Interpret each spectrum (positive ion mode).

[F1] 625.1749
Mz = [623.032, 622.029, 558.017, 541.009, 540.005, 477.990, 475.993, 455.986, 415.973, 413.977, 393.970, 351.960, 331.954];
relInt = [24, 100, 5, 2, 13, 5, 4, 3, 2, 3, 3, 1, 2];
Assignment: The ion is C28H33O16+. Much of the strong signal is not assigned to this ion. RT = 3.4 min

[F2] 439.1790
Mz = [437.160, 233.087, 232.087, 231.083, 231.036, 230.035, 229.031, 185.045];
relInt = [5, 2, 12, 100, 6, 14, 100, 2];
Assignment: Ion formula probably C21H28NO9+. What was isolated is the M+1 isotope of that ion. RT = 0.4 min

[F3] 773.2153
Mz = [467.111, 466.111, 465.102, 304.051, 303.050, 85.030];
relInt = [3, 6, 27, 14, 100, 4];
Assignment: [M+H]+ of C33H40O21; a weak lead is CC1OC(OCC2OC(Oc3cc(O)c4c(=O)c(OC5OC(CO)C(O)C(O)C5O)c(-c5ccc(O)c(O)c5)oc4c3)C(O)C(O)C2O)C(O)C(O)C1O or something close to it. RT = 3.1 min.
Peaks: m/z 465.102 C21H21O12+; m/z 303.050 C15H11O7+

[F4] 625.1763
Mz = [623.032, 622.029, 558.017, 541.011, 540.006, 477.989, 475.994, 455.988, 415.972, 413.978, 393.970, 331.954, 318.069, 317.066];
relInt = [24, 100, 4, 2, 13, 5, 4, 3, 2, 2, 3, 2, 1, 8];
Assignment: The ion is C28H33O16+. Much of the strong signal is not assigned to this ion. RT = 4.0 min

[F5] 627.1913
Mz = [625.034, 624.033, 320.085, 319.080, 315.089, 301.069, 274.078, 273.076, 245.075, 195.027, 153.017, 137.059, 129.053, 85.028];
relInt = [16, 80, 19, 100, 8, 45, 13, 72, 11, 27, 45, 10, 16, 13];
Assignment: Likely formula C28H34O16 ([M+H]+, ion C28H35O16+). This scan alone may not settle the call. RT = 3.4 min.
Peaks: m/z 319.080 C16H15O7+; m/z 301.069 C16H13O6+; m/z 273.076 C15H13O5+; m/z 195.027 C9H7O5+; m/z 153.017 C7H5O4+; m/z 137.059 C8H9O2+; m/z 85.028 C4H5O2+
Possible structures for C28H34O16 [M+H]+ (probability): 0.07 COc1ccc(C2Oc3cc(OC4OC(CO)C(O)C(O)C4OC4OC(C)C(O)C(O)C4O)cc(O)c3C(=O)C2O)cc1O; 0.03 COc1cc(C2Oc3cc(O)cc(O)c3C(=O)C2OC2OC(COC3OC(C)C(O)C(O)C3O)C(O)C(O)C2O)ccc1O; 0.90 other

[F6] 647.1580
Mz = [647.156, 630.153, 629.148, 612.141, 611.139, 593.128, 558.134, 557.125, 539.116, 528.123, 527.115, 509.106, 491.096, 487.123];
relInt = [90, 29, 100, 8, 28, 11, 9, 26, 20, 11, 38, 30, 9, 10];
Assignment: Likely formula C28H32O16 ([M+Na]+, ion C28H32NaO16+). RT = 3.5 min.
Peaks: m/z 647.156 C28H32NaO16+ (precursor); m/z 629.148 C28H30NaO15+ (loss of H2O); m/z 491.096 C26H19O10+; m/z 487.123 C24H23O11+

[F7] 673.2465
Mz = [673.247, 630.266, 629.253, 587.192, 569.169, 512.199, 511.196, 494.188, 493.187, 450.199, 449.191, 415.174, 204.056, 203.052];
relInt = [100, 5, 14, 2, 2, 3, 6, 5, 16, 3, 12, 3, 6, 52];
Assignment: [M+Na]+ of C32H42O14; a weak lead is CC1(C)OC2CC(=O)OCC23C1CC(=O)C1(C)C3CCC(C)(C(OC2OC(CO)C(O)C(O)C2O)c2ccoc2)C12OC2C(=O)O or something close to it. RT = 3.7 min.
Peaks: m/z 673.247 C32H42NaO14+ (precursor); m/z 629.253 C31H42NaO12+ (loss of CO2); m/z 493.187 C19H34NaO13+; m/z 449.191 C25H30NaO6+; m/z 415.174 C23H27O7+; m/z 203.052 C6H12NaO6+
Possible structures for C32H42O14 [M+Na]+ (probability): 0.56 CC1(C)OC2CC(=O)OCC23C1CC(=O)C1(C)C3CCC(C)(C(OC2OC(CO)C(O)C(O)C2O)c2ccoc2)C12OC2C(=O)O; 0.05 Ichangin 4-glucoside, CC(C)(O)C1CC(=O)C2(C)C(CCC3(C)C(c4ccoc4)OC(=O)C4OC432)C12COC(=O)CC2OC1OC(CO)C(O)C(O)C1O; 0.39 other

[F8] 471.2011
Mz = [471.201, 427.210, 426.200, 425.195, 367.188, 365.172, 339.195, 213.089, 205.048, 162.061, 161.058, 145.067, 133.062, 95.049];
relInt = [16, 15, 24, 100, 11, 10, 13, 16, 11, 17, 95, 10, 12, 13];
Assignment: Ion formula probably C26H31O8+. Another ion of the same compound would help confirm this. RT = 3.7 min.
Peaks: m/z 471.201 C26H31O8+ (precursor); m/z 427.210 C25H31O6+ (loss of CO2); m/z 425.195 C25H29O6+ (loss of CH2O2); m/z 367.188 C23H27O4+; m/z 365.172 C23H25O4+; m/z 339.195 C22H27O3+; m/z 205.048 C11H9O4+; m/z 95.049 C6H7O+

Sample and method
Source given for the study: food metagenome
Acquired on: maXis
Material: food
Extract: ethanol-water
Method: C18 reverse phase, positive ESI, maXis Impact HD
Title: GFOP - Food - Plate1-26;28
Keywords: Food, Global FoodOmics, GFOP, Beverage
